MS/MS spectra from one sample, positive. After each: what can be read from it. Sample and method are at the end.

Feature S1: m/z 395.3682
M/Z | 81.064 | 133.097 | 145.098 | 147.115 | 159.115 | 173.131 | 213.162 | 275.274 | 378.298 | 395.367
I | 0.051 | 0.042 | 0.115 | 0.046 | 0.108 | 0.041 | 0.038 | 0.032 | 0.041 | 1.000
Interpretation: Ion formula probably C29H47+. This scan alone may not settle the call. Observed at 314 s.

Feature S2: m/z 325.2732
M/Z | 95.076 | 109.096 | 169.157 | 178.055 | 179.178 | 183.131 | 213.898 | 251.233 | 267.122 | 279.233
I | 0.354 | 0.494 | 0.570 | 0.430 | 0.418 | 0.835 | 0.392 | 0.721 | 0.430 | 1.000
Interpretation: Ion formula probably C20H37O3+. Observed at 324 s.

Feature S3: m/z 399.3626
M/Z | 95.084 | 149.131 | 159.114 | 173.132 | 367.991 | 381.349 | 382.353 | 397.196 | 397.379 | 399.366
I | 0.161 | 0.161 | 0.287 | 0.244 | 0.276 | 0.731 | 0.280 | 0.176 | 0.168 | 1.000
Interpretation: Ion formula probably C28H47O+. Observed at 350 s.

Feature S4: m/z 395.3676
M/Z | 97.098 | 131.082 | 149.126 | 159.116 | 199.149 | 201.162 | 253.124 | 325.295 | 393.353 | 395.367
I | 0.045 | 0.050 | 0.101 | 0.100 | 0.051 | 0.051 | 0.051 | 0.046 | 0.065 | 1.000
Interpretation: Ion formula probably C29H47+. This scan alone may not settle the call. Observed at 340 s.

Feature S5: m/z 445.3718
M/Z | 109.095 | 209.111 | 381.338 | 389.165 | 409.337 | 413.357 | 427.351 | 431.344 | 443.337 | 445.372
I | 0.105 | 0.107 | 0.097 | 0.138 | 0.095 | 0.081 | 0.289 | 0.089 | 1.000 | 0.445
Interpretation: Composition C29H49O3+; not identified further. This scan alone may not settle the call. Observed at 337 s.

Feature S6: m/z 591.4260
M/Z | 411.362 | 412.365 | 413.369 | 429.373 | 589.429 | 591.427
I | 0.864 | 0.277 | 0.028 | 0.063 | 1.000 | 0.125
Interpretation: Ion C35H59O7+, likely [M+H]+ of C35H58O7; structure open. Observed at 317 s.

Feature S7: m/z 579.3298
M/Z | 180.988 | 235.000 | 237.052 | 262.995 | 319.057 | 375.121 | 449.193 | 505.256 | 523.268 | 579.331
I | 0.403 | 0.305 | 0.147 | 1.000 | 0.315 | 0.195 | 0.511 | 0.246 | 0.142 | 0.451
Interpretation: Ion formula probably C28H52O10P+. Observed at 318 s.
Assigned peaks: 579.331 C28H52O10P+ (precursor) | 523.268 C24H44O10P+ loss of C4H8 | 505.256 C24H42O9P+ loss of C4H10O | 449.193 C20H34O9P+ | 180.988 C4H6O6P+

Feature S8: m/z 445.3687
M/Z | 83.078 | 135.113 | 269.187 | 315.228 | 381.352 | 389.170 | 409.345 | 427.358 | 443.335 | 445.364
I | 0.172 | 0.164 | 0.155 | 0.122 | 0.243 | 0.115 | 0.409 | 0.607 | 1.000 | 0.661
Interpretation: Ion formula probably C29H49O3+. Observed at 336 s.

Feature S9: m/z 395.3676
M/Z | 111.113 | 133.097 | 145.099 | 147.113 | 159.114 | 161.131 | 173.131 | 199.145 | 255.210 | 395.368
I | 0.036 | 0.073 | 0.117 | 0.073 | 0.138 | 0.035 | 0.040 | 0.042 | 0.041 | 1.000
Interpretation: Ion formula probably C29H47+. This scan alone may not settle the call. Observed at 312 s.

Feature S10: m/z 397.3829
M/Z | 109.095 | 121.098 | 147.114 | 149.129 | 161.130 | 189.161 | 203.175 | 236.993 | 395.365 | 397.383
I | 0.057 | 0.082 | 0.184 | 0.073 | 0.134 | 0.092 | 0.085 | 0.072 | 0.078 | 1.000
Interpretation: Ion formula probably C29H49+. Observed at 357 s.

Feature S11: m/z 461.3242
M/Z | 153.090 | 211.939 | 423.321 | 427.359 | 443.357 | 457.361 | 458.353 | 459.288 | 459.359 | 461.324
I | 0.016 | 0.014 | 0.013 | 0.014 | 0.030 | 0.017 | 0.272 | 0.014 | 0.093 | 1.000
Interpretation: Ion formula probably C28H45O5+. This scan alone may not settle the call. Observed at 315 s.

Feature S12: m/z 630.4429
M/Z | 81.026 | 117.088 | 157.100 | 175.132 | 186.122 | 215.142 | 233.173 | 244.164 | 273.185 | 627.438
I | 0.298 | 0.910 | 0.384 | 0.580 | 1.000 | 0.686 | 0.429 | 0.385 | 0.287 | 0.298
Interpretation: Ion formula probably C36H60N3O6+. This spectrum alone may not be enough to confirm it. Observed at 332 s.
Assigned peaks: 273.185 C18H25O2+ | 244.164 C11H22N3O3+ | 233.173 C12H25O4+ | 215.142 C15H19O+ | 186.122 C8H16N3O2+ | 175.132 C9H19O3+ | 157.100 C12H13+

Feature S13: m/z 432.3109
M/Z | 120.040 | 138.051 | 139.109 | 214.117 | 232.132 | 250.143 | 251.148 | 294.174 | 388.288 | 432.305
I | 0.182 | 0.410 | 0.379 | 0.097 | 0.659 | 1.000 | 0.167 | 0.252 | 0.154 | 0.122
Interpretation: Ion formula probably C26H42NO4+. This scan alone may not settle the call. Observed at 338 s.
Assigned peaks: 250.143 C14H20NO3+ | 232.132 C14H18NO2+

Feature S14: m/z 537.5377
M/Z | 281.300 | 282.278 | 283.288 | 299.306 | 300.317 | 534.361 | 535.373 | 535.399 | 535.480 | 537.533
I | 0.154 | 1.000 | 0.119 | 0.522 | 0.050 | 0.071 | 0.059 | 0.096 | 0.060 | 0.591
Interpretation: Tentatively N-[2-(hexadecanoylamino)ethyl]hexadecanamide, CCCCCCCCCCCCCCCC(=O)NCCNC(=O)CCCCCCCCCCCCCCC or a related isomer (C34H68N2O2, [M+H]+). Likely class: Fatty Acyls. Observed at 357 s.
Chance of each structure for C34H68N2O2 [M+H]+: N-[2-(hexadecanoylamino)ethyl]hexadecanamide, CCCCCCCCCCCCCCCC(=O)NCCNC(=O)CCCCCCCCCCCCCCC: 67% | not listed: 33%
Assigned peaks: 537.533 C34H69N2O2+ (precursor) | 299.306 C18H39N2O+ | 282.278 C18H36NO+

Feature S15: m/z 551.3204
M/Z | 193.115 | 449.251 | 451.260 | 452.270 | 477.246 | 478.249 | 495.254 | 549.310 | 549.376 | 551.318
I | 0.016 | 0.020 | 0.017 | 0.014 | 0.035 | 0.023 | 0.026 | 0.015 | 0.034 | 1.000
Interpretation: Ion formula probably C29H44N4NaO5+. Observed at 323 s.
Chance of each structure for C29H44N4O5 [M+Na]+: Cc1ccc(CNC(=O)C(NC(=O)C2CCN(C(=O)C3CCCN3C(=O)OC(C)(C)C)CC2)C(C)C)cc1: 21% | CCc1ccc(NC(=O)C(NC(=O)C2CCN(C(=O)C3CCCN3C(=O)OC(C)(C)C)CC2)C(C)C)cc1: 7% | not listed: 72%
Assigned peaks: 551.318 C29H44N4NaO5+ (precursor) | 495.254 C25H36N4NaO5+ loss of C4H8 | 478.249 C27H37NNaO5+ loss of C2H7N3 | 477.246 C25H34N4NaO4+ loss of C4H10O | 451.260 C27H35N2O4+

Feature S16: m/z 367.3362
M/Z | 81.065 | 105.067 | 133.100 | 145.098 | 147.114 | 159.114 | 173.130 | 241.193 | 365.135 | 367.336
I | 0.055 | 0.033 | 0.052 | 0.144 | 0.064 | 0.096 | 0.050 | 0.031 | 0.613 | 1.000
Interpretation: Ion formula probably C27H43+. Observed at 341 s.

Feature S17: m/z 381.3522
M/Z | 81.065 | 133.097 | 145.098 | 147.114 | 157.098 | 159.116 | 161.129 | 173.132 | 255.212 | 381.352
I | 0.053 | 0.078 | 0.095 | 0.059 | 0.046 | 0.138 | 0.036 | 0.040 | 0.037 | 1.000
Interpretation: Ion formula probably C28H45+. This scan alone may not settle the call. Observed at 350 s.

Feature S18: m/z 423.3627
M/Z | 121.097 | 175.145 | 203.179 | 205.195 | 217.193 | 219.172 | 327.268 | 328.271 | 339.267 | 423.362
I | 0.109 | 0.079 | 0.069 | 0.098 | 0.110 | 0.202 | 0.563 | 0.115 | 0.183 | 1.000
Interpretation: Ion C30H47O+, likely [M+H]+ of C30H46O; structure open. Observed at 359 s.
Assigned peaks: 423.362 C30H47O+ (precursor) | 339.267 C24H35O+ loss of C6H12 | 327.268 C23H35O+ loss of C7H12 | 219.172 C15H23O+ | 217.193 C16H25+ | 205.195 C15H25+ | 203.179 C15H23+

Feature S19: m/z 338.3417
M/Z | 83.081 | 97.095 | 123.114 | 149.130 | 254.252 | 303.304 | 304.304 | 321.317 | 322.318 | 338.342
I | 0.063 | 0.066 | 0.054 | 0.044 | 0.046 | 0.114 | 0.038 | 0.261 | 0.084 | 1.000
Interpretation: Composition C22H44NO+; not identified further. This scan alone may not settle the call. Observed at 355 s.

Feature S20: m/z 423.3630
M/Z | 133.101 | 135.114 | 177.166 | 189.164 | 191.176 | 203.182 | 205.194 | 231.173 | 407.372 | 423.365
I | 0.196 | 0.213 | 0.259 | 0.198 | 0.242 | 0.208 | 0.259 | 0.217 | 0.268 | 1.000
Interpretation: Ion formula probably C30H47O+. Observed at 356 s.

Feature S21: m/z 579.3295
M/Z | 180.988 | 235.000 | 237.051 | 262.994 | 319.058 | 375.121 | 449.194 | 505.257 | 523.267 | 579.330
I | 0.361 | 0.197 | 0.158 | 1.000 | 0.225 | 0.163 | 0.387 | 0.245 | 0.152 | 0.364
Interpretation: Ion formula probably C28H52O10P+. Observed at 319 s.
Assigned peaks: 579.330 C28H52O10P+ (precursor) | 523.267 C24H44O10P+ loss of C4H8 | 505.257 C24H42O9P+ loss of C4H10O | 449.194 C20H34O9P+ | 237.051 C8H14O6P+ | 180.988 C4H6O6P+

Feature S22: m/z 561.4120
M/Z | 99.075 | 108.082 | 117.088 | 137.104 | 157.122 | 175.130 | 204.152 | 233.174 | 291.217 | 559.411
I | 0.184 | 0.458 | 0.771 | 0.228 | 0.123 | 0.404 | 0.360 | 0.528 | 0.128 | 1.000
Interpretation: Ion formula probably C34H57O6+. This scan alone may not settle the call. Much of the strong signal is not assigned to this ion. Observed at 318 s.

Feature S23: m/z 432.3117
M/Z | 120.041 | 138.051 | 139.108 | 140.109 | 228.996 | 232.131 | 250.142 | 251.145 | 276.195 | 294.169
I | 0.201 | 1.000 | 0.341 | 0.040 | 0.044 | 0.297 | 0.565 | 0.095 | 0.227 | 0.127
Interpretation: Ion formula probably C26H42NO4+. This scan alone may not settle the call. Observed at 343 s.
Assigned peaks: 294.169 C16H24NO4+ | 276.195 C17H26NO2+ | 250.142 C14H20NO3+ | 232.131 C14H18NO2+

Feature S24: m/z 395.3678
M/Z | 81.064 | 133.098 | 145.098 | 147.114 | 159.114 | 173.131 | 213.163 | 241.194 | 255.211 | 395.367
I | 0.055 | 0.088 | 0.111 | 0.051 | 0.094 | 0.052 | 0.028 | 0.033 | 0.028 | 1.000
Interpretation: Ion formula probably C29H47+. This scan alone may not settle the call. Observed at 313 s.

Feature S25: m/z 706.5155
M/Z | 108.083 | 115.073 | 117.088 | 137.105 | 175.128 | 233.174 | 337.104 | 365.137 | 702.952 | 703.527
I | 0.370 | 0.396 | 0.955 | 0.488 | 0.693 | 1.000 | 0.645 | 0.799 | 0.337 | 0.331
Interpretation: Ion formula probably C41H73NO6P+. This ion alone may not settle the call. Observed at 354 s.

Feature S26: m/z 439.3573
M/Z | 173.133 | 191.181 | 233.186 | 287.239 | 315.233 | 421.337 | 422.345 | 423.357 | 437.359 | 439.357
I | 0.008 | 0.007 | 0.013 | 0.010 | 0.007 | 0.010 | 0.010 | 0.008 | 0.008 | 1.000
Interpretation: Ion formula probably C30H47O2+. Observed at 353 s.

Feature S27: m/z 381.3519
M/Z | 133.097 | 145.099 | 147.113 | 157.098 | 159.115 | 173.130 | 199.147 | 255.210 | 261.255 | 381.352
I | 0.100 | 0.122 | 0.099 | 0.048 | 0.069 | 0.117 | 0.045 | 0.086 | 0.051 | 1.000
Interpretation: Composition C28H45+; not identified further. Observed at 349 s.

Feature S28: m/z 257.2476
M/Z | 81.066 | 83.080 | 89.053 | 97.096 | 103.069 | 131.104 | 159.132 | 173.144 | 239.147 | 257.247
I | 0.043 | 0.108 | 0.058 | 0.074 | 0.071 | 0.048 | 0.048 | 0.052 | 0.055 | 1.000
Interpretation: Composition C16H33O2+; not identified further. This scan alone may not settle the call. Observed at 326 s.

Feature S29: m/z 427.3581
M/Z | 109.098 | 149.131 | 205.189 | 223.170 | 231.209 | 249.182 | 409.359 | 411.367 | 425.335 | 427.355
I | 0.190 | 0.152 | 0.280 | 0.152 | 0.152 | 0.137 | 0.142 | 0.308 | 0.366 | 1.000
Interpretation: Ion formula probably C29H47O2+. Observed at 342 s.

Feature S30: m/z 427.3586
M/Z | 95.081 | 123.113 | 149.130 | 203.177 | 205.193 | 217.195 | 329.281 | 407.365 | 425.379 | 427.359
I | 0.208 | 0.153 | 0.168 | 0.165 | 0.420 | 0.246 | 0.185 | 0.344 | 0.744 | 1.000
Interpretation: Ion C29H47O2+, likely [M+H]+ of C29H46O2; structure open. Observed at 354 s.

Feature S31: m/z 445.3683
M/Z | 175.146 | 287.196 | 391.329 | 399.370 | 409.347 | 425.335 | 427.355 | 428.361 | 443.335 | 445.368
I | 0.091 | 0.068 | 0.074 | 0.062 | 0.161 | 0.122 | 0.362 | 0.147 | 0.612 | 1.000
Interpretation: Ion formula probably C29H49O3+. Observed at 342 s.

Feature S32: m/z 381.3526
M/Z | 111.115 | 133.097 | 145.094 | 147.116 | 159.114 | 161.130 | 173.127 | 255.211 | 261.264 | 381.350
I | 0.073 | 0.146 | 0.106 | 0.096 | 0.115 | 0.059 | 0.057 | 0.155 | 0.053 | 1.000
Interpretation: Ion formula probably C28H45+. This scan alone may not settle the call. Observed at 351 s.

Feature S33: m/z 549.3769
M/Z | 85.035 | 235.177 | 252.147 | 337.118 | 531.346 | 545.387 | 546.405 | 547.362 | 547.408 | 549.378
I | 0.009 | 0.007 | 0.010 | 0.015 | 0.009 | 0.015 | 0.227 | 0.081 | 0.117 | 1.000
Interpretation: Ion formula probably C32H53O7+. This scan alone may not settle the call. Observed at 315 s.

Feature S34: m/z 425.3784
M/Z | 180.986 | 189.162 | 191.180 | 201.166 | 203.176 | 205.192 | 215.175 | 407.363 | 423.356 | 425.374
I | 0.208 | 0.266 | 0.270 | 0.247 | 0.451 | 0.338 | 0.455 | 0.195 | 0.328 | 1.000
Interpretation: Ion formula probably C30H49O+. Much of the strong signal is not assigned to this ion. Observed at 352 s.

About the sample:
Organism or sample type: Homo sapiens
Acquired on: maXis
Study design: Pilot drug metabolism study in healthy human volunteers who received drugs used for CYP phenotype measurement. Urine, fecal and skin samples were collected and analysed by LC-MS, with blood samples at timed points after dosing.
Sample metadata: clinical group: healthy; material: skin
Project: DrugMetabolism
Keywords: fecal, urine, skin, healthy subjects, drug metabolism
